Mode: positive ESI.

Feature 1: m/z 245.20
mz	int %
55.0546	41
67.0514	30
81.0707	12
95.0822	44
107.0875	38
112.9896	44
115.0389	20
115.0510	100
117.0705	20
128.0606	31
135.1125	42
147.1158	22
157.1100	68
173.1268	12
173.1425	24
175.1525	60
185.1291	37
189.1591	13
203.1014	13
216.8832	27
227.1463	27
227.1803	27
Reads as inorganic or metal-containing ion. A better scan would help confirm this. It comes off at 815 s.

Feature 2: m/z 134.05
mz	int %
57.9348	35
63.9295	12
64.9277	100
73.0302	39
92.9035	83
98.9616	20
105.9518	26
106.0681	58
Reads as inorganic or metal-containing ion. A better scan would help confirm this. It comes off at 817 s.

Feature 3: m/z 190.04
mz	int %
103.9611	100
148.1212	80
Reads as inorganic or metal-containing ion. A better scan would help confirm this. It comes off at 816 s.

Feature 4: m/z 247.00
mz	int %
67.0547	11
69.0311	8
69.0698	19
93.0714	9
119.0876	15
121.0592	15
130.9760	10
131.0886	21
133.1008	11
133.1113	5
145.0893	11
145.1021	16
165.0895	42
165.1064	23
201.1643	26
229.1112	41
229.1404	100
Reads as inorganic or metal-containing ion. A better scan would help confirm this. It comes off at 818 s.

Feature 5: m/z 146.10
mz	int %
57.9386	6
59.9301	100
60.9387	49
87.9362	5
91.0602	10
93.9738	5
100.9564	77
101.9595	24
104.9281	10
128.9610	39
Reads as inorganic or metal-containing ion. It comes off at 817 s.

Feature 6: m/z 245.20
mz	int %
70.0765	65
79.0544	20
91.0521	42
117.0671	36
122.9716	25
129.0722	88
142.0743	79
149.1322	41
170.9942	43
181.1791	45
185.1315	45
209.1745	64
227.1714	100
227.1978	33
Reads as inorganic or metal-containing ion. A better scan would help confirm this. It comes off at 818 s.

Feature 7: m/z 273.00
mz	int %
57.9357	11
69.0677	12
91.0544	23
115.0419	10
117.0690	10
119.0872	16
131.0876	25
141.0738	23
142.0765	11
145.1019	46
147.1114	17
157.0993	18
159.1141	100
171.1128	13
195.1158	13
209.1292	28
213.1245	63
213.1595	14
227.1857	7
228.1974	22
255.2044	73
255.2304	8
Reads as inorganic or metal-containing ion. A better scan would help confirm this. It comes off at 816 s.

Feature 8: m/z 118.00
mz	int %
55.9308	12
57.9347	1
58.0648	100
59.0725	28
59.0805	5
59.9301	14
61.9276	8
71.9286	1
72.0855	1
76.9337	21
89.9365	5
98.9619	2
Reads as inorganic or metal-containing ion. A better scan would help confirm this. It comes off at 815 s.

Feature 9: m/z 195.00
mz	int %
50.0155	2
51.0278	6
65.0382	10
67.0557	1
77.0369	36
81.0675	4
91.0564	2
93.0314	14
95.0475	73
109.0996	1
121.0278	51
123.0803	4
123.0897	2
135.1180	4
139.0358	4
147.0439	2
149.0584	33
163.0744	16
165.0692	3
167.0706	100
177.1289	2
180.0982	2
No confident match or formula. It comes off at 815 s.

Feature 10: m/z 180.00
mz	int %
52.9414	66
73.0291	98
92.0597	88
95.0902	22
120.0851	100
Reads as inorganic or metal-containing ion. A better scan would help confirm this. It comes off at 818 s.

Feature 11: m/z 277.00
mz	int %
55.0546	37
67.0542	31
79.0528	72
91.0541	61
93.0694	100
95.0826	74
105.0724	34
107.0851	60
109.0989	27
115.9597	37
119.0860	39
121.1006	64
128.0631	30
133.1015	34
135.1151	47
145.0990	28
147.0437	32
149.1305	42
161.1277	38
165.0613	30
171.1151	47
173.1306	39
By mass alone: 91.0541 C7H7+, 67.0542 C5H7+, 55.0546 C4H7+. Commonly read as 91.0541 (benzyl or tropylium), though other structures fit. It comes off at 815 s.

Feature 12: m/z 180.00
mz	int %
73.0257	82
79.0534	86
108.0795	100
Reads as inorganic or metal-containing ion. A better scan would help confirm this. It comes off at 815 s.

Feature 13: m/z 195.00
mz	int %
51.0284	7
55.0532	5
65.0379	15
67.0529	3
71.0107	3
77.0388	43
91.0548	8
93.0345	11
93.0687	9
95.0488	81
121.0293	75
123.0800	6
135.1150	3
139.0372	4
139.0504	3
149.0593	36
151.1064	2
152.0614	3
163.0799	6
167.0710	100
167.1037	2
Unassigned. It comes off at 818 s.

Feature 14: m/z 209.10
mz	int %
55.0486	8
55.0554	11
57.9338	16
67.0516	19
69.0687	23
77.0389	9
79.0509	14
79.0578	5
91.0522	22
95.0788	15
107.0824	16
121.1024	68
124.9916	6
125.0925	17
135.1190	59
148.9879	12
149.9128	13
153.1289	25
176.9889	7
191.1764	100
Reads as inorganic or metal-containing ion. A better scan would help confirm this. It comes off at 815 s.

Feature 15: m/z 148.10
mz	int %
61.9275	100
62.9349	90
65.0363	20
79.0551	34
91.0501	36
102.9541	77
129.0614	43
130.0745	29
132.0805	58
Reads as inorganic or metal-containing ion. A better scan would help confirm this. It comes off at 817 s.

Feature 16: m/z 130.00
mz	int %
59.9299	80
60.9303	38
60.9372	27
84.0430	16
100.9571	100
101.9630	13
Reads as inorganic or metal-containing ion. It comes off at 818 s.

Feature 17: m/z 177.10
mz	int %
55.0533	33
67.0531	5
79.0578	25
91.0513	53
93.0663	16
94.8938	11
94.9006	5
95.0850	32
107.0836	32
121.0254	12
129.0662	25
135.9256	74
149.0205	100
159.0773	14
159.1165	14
By mass alone: 129.0662 C5H9N2O2+. It comes off at 815 s.

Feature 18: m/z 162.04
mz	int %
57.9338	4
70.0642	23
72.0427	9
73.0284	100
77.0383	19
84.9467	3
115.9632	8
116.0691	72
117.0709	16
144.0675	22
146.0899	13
By mass alone: 73.0284 C3H5O2+. It comes off at 816 s.

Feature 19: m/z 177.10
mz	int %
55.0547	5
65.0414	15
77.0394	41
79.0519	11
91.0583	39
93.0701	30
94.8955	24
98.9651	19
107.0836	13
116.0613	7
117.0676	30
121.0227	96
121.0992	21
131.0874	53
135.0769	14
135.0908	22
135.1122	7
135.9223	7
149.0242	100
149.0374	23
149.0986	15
By mass alone: 93.0701 C7H9+. It comes off at 817 s.

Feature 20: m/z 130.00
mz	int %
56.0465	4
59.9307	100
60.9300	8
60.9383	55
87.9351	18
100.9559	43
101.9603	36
Reads as inorganic or metal-containing ion. It comes off at 815 s.

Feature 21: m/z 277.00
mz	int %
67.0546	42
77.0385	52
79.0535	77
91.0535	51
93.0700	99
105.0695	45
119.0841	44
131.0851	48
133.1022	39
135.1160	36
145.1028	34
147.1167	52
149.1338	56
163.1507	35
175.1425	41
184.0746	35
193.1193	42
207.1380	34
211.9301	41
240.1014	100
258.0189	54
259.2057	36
By mass alone: 93.0700 C7H9+, 77.0385 C6H5+, 67.0546 C5H7+. It comes off at 818 s.

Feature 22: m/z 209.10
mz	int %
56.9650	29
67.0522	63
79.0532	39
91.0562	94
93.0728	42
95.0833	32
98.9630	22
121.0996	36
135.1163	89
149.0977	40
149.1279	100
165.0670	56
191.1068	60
Reads as inorganic or metal-containing ion. A better scan would help confirm this. It comes off at 818 s.

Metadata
Source: Mus musculus
MS platform: ABI Sciex 5600 TripleTOF
Study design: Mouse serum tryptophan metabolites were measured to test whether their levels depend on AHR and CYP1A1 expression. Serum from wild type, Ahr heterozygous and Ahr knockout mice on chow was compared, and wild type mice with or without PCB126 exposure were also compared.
Genotype: Ahr heterozygous (Ahr+/-)
Treatment: none (chow diet)
Material: serum
Data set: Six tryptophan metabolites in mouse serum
